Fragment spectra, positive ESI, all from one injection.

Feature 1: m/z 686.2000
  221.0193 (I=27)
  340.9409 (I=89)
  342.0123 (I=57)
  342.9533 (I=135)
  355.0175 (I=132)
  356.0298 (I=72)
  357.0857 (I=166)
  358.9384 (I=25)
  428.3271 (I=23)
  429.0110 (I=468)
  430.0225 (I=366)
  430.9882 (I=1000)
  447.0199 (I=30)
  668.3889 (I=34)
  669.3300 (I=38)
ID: Reads as siloxane background ion. This scan alone may not settle the call. RT 1299 s.

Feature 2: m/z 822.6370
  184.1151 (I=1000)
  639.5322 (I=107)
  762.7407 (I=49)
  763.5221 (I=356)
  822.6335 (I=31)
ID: Best ion formula, uncertain: C48H89NO7P+. This scan alone may not settle the call. Some main peaks are unassigned, so the spectrum may be mixed. RT 1303 s.

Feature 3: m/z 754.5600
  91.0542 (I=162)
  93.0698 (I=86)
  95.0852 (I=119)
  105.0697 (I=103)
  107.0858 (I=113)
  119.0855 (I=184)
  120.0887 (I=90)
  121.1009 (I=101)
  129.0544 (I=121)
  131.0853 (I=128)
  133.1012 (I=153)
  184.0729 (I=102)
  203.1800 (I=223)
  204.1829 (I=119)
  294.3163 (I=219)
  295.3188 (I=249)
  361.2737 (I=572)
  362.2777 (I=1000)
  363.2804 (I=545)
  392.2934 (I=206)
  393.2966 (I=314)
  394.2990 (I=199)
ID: Low-mass fragments fit 133.1012 C10H13+, 131.0853 C10H11+, 129.0544 C6H9O3+, 121.1009 C9H13+, 119.0855 C9H11+, 107.0858 C8H11+, 105.0697 C8H9+, 95.0852 C7H11+, 93.0698 C7H9+, 91.0542 C7H7+. RT 1313 s.

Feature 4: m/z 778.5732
  294.3487 (I=32)
  361.2186 (I=71)
  387.2382 (I=442)
  390.2527 (I=20)
  392.2371 (I=1000) "C29H30N+"
  418.2427 (I=346)
  637.5107 (I=101)
  760.5074 (I=157)
ID: Best ion formula, uncertain: C45H81NO7P+. This scan alone may not settle the call. RT 1316 s.

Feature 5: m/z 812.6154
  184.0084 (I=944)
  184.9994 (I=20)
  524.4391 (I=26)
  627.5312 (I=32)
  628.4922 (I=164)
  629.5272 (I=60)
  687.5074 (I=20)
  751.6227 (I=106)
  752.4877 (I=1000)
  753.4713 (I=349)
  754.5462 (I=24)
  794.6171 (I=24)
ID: Best ion formula, uncertain: C46H87NO8P+. Some main peaks are unassigned, so the spectrum may be mixed. RT 1320 s.

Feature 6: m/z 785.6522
  184.0390 (I=1000) "C11H6NO2+"
  601.5319 (I=35)
  602.5230 (I=27)
  725.4897 (I=231)
  726.4849 (I=141)
  767.6083 (I=215)
ID: Ion C45H90N2O6P+, likely [M+H]+ of C45H89N2O6P; structure open. RT 1321 s.

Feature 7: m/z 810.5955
  146.9820 (I=1000) "C2H5NaO4P+"
  184.0736 (I=301)
  265.2534 (I=24)
  467.2541 (I=62) "C23H41NaO6P+"
  469.2684 (I=21)
  605.5515 (I=545) "C39H73O4+"
  627.5327 (I=850)
  751.5255 (I=314) "C41H77NaO8P+ (C3H9N lost)"
  810.5994 (I=134) "C44H86NNaO8P+ (precursor)"
ID: Best ion formula, uncertain: C44H86NNaO8P+. This scan alone may not settle the call. RT 1326 s.

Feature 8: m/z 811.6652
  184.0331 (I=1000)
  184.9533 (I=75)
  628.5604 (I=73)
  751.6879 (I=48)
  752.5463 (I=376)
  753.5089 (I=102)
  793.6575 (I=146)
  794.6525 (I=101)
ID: Best ion formula, uncertain: C47H92N2O6P+. This scan alone may not settle the call. Some main peaks are unassigned, so the spectrum may be mixed. RT 1330 s.

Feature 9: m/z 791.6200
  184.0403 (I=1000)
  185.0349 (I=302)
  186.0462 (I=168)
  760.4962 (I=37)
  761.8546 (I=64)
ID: Best ion formula, uncertain: C47H84NO8+. RT 1332 s.

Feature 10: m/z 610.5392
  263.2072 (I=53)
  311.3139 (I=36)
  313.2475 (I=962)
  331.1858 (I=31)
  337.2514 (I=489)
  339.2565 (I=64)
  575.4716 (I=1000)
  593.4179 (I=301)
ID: The ion is C37H72NO5+. This scan alone may not settle the call. Some main peaks are unassigned, so the spectrum may be mixed. RT 1342 s.

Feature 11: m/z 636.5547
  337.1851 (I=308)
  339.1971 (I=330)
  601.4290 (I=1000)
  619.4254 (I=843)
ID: The ion is C39H74NO5+. This scan alone may not settle the call. Some main peaks are unassigned, so the spectrum may be mixed. RT 1345 s.

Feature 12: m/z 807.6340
  146.9820 (I=113) "C2H5NaO4P+"
  584.5777 (I=30)
  602.5891 (I=22)
  624.5699 (I=1000)
  748.5632 (I=323) "C42H80NNaO6P+ (C3H9N lost)"
  807.6379 (I=27) "C45H89N2NaO6P+ (precursor)"
ID: A weak lead: SM 40:2;O2, C45H89N2O6P, [M+Na]+. RT 1345 s.

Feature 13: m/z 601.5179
  93.0698 (I=50) "C7H9+"
  95.0854 (I=219) "C7H11+"
  97.1011 (I=70) "C7H13+"
  107.0856 (I=56) "C8H11+"
  109.1012 (I=160) "C8H13+"
  111.1169 (I=36) "C8H15+"
  121.1013 (I=124) "C9H13+"
  123.1170 (I=97) "C9H15+"
  135.1171 (I=119) "C10H15+"
  137.1327 (I=56) "C10H17+"
  149.1327 (I=74) "C11H17+"
  151.1484 (I=33) "C11H19+"
  161.1327 (I=34) "C12H17+"
  163.1484 (I=47) "C12H19+"
  175.1485 (I=34) "C13H19+"
  245.2268 (I=44) "C18H29+"
  247.2425 (I=42) "C18H31+"
  263.2373 (I=127) "C18H31O+"
  265.2529 (I=86) "C18H33O+"
  527.4834 (I=86) "C36H63O2+ (C3H6O2 lost)"
  545.4943 (I=132) "C36H65O3+ (C3H4O lost)"
  601.5200 (I=1000) "C39H69O4+ (precursor)"
ID: Best ion formula, uncertain: C39H69O4+. RT 1346 s.

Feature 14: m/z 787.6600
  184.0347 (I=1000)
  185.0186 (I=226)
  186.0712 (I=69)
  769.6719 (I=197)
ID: Best ion formula, uncertain: C45H90N2O6P+. The selected precursor is its M+2 isotope peak. RT 1347 s.

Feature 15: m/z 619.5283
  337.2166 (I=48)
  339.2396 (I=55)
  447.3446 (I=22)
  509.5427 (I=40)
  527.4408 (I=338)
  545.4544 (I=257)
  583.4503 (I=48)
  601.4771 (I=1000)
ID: Best ion formula, uncertain: C39H71O5+. Another ion of the same compound would help confirm this. Some main peaks are unassigned, so the spectrum may be mixed. RT 1349 s.

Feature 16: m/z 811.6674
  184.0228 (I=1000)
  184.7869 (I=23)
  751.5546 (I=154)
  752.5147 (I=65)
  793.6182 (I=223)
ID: Best ion formula, uncertain: C47H92N2O6P+. This scan alone may not settle the call. RT 1352 s.

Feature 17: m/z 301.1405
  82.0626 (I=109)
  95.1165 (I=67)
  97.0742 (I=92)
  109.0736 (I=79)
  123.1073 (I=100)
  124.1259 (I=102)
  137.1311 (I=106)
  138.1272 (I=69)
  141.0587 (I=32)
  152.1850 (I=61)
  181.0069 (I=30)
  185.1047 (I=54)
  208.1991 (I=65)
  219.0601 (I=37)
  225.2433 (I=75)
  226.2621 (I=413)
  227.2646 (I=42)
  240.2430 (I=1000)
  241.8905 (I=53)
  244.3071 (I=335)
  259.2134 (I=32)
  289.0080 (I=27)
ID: Best ion formula, uncertain: C16H22NaO4+. This scan alone may not settle the call. Some main peaks are unassigned, so the spectrum may be mixed. RT 1358 s.

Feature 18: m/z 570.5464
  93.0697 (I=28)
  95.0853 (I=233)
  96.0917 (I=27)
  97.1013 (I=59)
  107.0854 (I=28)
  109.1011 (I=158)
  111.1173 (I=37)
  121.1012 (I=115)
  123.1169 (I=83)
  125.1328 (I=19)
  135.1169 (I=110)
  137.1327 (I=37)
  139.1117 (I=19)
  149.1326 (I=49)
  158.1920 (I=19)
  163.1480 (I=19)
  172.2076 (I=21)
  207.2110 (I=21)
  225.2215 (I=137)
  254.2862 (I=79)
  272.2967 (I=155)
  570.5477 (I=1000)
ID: Low-mass fragments fit 163.1480 C12H19+, 149.1326 C11H17+, 139.1117 C9H15O+, 137.1327 C10H17+, 135.1169 C10H15+, 125.1328 C9H17+, 123.1169 C9H15+, 121.1012 C9H13+, 111.1173 C8H15+, 109.1011 C8H13+, 107.0854 C8H11+, 97.1013 C7H13+, 95.0853 C7H11+, 93.0697 C7H9+. RT 1359 s.

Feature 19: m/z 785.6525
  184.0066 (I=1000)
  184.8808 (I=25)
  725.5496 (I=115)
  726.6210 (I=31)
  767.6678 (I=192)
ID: Probably SM 40:2;O2, C45H89N2O6P, as [M+H]+. This scan alone may not settle the call. RT 1360 s.

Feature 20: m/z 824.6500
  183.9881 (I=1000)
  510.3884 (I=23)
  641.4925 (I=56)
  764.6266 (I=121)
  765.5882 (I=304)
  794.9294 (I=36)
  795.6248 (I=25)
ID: Best ion formula, uncertain: C48H91NO7P+. This scan alone may not settle the call. RT 1362 s.

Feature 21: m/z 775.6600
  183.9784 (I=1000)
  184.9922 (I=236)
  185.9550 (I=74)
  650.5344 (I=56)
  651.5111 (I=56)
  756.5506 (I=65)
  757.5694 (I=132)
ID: Best ion formula, uncertain: C44H90N2O6P+. The selected precursor is its M+2 isotope peak. RT 1364 s.

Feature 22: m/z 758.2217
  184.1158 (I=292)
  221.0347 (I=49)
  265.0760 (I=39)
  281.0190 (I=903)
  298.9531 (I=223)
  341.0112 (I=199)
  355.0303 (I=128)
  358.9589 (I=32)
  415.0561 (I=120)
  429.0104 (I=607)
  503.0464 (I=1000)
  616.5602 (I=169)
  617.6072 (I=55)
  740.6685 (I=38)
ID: Reads as siloxane background ion. This scan alone may not settle the call. RT 1364 s.

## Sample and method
MS platform: LTQ Velos ETD
Method: LC-MS/MS lipidomics, positive mode
Run type: pooled QC
Data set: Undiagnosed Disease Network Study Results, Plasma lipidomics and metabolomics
